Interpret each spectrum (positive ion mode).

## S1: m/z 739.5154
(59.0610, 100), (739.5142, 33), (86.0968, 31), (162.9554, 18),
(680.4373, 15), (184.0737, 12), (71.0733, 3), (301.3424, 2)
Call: Low-mass fragments fit 86.0968 C5H12N+, 59.0610 C2H7N2+. RT = 496 s

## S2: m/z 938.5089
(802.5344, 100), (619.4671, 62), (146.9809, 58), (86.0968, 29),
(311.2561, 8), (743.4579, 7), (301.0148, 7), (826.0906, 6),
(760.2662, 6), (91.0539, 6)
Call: Low-mass fragments fit 91.0539 C7H7+, 86.0968 C5H12N+. Possible markers: 86.0968 (leucine or isoleucine immonium). RT = 496 s

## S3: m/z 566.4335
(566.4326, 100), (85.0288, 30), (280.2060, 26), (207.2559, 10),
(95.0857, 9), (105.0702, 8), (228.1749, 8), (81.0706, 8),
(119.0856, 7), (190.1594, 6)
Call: Low-mass fragments fit 119.0856 C9H11+, 105.0702 C8H9+, 95.0857 C7H11+, 85.0288 C4H5O2+, 81.0706 C6H9+. RT = 504 s

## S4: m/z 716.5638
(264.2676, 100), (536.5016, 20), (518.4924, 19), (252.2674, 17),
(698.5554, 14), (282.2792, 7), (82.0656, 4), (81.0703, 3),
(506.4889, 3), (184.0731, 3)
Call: A weak lead: HexCer 34:1;O3, C40H77NO9, [M+H]+. RT = 519 s

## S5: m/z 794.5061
(184.0728, 100), (86.0967, 29) (C5H12N+), (185.0764, 20), (124.9997, 11),
(186.0773, 9), (87.1001, 5), (60.0813, 4) (C3H10N+), (162.9549, 4) (C2H5KO4P+),
(735.4315, 4), (71.0735, 3)
Call: A weak lead: PC 34:3, C42H78NO8P, [M+K]+. Another ion of the same compound would help confirm this. RT = 524 s

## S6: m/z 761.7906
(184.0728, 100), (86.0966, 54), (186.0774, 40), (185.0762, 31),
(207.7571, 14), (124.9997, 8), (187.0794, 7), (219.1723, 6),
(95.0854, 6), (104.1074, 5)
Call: Low-mass fragments fit 104.1074 C5H14NO+, 95.0854 C7H11+, 86.0966 C5H12N+. RT = 527 s

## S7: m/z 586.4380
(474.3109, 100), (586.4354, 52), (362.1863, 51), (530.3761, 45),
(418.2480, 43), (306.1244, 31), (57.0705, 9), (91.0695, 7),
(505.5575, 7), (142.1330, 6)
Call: Mass differences fit C4H8 to 530.3761. Low-mass fragments fit 57.0705 C4H9+. RT = 548 s

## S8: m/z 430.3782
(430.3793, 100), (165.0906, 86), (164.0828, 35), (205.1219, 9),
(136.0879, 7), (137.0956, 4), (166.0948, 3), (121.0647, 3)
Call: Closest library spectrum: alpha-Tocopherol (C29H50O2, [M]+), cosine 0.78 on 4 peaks; too weak to name it. RT = 562 s

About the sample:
Sample origin: Homo sapiens
Mass spectrometer: Q-Exactive HF
Sample: time: before training; treatment: before mindfulness training (control)
Title: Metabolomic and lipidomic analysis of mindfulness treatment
